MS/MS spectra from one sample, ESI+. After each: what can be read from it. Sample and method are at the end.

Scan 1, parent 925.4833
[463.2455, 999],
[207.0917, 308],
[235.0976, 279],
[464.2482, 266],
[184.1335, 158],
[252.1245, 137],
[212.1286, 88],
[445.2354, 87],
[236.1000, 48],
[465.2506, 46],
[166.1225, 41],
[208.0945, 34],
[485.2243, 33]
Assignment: Best ion formula, uncertain: C50H61N12O6+. This ion alone may not settle the call. (p = 0.73). Observed at 3.9 min.

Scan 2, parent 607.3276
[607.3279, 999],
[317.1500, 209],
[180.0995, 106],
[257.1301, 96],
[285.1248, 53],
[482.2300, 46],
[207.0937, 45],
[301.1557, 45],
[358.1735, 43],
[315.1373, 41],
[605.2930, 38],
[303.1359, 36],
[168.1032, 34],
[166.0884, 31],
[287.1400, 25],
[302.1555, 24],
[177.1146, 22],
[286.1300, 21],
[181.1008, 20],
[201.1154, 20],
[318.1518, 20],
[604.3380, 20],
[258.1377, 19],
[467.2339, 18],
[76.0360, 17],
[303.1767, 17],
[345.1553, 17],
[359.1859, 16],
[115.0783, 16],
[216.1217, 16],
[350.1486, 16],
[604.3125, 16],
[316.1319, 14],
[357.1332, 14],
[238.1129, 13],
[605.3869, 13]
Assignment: Best ion formula, uncertain: C27H52NaO13+. This ion alone may not settle the call. (p = 0.58). Observed at 3.9 min.

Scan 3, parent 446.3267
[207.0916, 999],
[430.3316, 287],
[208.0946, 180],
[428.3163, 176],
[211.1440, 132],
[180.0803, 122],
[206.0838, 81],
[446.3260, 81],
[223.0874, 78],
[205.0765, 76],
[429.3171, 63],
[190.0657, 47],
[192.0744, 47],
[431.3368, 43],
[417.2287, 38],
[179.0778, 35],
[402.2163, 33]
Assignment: Precursor loses H2O to 428.3163. Fragment formulas: 428.3163 C27H42NO3+, 180.0803 C13H10N+. Best ion formula, uncertain: C27H44NO4+. Observed at 3.9 min.

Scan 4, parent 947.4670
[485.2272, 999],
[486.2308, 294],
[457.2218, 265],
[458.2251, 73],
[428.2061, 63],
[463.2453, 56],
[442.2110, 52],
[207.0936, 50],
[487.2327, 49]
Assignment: Best ion formula, uncertain: C50H60N12NaO6+. This ion alone may not settle the call. (p = 0.71). Observed at 3.9 min.

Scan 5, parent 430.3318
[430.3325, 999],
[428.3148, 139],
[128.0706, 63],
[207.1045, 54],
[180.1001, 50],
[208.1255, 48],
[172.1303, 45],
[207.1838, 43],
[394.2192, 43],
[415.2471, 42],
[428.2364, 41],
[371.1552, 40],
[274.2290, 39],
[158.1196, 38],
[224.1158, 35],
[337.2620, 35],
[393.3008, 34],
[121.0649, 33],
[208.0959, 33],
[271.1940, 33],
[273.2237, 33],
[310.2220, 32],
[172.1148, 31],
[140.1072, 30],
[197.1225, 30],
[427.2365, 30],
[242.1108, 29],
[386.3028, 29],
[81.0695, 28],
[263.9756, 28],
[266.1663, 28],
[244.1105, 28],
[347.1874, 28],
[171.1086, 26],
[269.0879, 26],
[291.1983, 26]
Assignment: Best ion formula, uncertain: C27H44NO3+. Observed at 3.9 min.

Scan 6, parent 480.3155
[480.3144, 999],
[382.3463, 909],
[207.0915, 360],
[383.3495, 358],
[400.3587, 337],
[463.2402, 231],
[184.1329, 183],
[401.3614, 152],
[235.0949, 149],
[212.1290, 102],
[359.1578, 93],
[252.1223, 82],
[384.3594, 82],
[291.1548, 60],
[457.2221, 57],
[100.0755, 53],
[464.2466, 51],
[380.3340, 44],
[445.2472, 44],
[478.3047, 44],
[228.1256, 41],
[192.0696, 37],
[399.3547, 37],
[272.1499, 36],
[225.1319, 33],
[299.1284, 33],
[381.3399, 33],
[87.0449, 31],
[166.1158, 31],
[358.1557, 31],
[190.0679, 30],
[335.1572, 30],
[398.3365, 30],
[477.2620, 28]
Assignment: Precursor loses SO3 to 400.3587. Fragments with one fitting formula: 100.0755 C5H10NO+. Observed at 3.9 min.

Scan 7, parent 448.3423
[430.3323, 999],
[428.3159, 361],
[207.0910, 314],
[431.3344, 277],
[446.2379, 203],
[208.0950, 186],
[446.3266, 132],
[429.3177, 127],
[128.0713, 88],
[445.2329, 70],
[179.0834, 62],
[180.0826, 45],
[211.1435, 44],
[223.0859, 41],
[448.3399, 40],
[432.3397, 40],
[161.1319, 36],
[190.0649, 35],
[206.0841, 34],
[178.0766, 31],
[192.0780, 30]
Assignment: Precursor loses H2O to 430.3323. Best ion formula, uncertain: C27H46NO4+. A better scan would help confirm this. Observed at 3.9 min.

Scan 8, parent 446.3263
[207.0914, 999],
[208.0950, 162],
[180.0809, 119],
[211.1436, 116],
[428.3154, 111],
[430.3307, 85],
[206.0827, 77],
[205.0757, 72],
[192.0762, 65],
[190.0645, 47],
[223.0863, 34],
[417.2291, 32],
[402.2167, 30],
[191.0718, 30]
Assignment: Precursor loses H2O to 428.3154. Assigned ions: 428.3154 C27H42NO3+, 190.0645 C14H8N+, 180.0809 C13H10N+. Best ion formula, uncertain: C27H44NO4+. Observed at 3.9 min.

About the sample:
Sample origin: Homo sapiens
Mass spectrometer: maXis
Study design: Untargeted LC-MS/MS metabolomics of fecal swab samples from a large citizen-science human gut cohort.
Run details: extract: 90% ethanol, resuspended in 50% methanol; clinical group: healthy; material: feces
Data set: AmericanGut3K dataset
